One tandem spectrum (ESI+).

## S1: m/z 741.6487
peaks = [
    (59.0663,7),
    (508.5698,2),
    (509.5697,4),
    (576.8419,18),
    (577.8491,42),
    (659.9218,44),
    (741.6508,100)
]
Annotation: Best ion formula, uncertain: C44H89N2O4S+. This ion alone may not settle the call. tR 10.0 min.

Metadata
Species: Mus musculus
Strain: C57BL/6
Material: dorsal root ganglia
Treatment: high-fat diet
Time: 16 weeks of age
Project: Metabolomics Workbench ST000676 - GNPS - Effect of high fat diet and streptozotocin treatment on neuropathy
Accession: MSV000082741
